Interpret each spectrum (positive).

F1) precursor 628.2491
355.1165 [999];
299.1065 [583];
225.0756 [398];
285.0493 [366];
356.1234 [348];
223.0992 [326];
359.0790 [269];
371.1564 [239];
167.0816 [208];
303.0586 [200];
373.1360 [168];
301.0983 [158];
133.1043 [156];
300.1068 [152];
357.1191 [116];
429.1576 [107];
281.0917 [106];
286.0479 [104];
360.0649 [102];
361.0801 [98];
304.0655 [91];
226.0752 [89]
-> Likely siloxane background ion. A better scan would help confirm this. RT = 12.3 min

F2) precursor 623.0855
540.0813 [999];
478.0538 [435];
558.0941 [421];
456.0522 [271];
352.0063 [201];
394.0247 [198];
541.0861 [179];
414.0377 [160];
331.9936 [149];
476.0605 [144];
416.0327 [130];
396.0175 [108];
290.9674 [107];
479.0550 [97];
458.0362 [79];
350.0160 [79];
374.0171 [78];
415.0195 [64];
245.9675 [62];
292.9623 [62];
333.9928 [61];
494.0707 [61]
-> Ranked ion formulas (unconfirmed): C22H27N2O15S2+ 0.09. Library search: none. RT = 12.6 min

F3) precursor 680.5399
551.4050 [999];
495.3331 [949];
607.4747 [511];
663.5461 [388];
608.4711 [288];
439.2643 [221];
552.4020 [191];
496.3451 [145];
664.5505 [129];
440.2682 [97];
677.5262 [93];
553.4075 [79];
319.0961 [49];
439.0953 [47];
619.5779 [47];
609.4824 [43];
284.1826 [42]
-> Ranked ion formulas (unconfirmed): C35H74N3O9+ 0.10. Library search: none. RT = 12.8 min

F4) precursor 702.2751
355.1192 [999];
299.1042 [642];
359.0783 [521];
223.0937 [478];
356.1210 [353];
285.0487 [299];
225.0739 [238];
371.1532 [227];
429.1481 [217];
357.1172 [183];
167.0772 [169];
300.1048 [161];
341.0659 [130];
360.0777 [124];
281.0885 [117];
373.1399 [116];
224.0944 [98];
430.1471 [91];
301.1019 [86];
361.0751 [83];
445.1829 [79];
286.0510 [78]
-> Likely siloxane background ion. A better scan would help confirm this. RT = 12.9 min

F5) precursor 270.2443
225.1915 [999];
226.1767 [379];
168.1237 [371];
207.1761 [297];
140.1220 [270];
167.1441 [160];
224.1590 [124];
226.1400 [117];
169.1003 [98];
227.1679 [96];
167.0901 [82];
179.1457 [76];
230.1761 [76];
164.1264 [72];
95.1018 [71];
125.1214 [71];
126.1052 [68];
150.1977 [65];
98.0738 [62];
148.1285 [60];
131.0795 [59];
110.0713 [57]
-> Tentative composition C16H32NO2+. A better scan would help confirm this. Much of the strong signal is not assigned to this ion. RT = 13.3 min

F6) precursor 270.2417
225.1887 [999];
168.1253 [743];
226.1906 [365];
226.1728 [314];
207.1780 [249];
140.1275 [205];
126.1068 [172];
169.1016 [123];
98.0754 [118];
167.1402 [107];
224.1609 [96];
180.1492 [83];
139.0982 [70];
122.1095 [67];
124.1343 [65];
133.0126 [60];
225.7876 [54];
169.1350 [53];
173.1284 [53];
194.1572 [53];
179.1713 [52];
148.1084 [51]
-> Tentative composition C16H32NO2+. A better scan would help confirm this. Much of the strong signal is not assigned to this ion. RT = 13.8 min

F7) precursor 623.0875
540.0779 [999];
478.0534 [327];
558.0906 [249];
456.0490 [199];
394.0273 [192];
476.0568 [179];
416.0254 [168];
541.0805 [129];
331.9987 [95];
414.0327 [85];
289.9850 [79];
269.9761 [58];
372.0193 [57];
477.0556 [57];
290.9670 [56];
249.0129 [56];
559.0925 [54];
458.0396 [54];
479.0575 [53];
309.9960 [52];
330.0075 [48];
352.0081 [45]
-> Ranked ion formulas (unconfirmed): C18H29N2O18P2+ 0.09. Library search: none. RT = 14.3 min

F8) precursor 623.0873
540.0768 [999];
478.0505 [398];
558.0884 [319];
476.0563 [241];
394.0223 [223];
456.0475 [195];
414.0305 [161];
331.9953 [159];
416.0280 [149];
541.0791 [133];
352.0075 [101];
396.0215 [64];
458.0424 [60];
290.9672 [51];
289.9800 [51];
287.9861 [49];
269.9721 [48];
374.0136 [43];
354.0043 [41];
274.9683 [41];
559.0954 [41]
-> Ranked ion formulas (unconfirmed): C18H29N2O18P2+ 0.08. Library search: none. RT = 15.0 min

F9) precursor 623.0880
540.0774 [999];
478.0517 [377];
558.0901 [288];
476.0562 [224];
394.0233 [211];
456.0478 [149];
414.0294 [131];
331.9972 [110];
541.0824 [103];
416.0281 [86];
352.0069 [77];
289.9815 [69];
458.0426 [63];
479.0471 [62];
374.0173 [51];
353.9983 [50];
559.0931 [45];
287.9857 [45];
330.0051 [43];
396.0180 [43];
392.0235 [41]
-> Ranked ion formulas (unconfirmed): C18H29N2O18P2+ 0.10. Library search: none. RT = 15.6 min

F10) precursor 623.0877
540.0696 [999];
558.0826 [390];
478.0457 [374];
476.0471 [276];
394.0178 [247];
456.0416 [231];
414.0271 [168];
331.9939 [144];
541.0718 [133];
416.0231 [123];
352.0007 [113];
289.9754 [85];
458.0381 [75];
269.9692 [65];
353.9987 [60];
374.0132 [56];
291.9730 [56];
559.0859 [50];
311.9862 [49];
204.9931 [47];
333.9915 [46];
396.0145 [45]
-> Ranked ion formulas (unconfirmed): C18H29N2O18P2+ 0.10. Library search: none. RT = 19.3 min

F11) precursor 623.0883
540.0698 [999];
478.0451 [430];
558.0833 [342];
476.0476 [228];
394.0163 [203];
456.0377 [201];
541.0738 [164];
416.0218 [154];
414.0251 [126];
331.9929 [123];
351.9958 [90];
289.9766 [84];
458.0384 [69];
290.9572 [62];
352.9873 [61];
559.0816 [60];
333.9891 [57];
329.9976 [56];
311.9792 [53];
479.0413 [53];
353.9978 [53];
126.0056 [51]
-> Ranked ion formulas (unconfirmed): C18H29N2O18P2+ 0.09. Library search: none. RT = 19.7 min

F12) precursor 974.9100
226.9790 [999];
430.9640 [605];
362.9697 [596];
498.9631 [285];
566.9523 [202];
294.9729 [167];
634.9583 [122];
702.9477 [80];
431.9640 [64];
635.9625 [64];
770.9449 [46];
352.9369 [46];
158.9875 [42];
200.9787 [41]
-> Tentative composition C62H120NO6+. A better scan would help confirm this. Much of the strong signal is not assigned to this ion. RT = 20.3 min

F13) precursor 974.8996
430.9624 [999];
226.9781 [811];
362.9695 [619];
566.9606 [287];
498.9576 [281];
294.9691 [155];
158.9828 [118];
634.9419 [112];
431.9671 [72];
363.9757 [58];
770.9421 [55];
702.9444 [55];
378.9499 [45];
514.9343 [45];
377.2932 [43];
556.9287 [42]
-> Tentative composition C62H120NO6+. A better scan would help confirm this. Much of the strong signal is not assigned to this ion. RT = 20.3 min

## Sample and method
Study organism: Colostethus panamansis
Mass spectrometer: maXis
Sample metadata: medium: R2A broth; setting: dorsal skin; extract: ethyl acetate
Project: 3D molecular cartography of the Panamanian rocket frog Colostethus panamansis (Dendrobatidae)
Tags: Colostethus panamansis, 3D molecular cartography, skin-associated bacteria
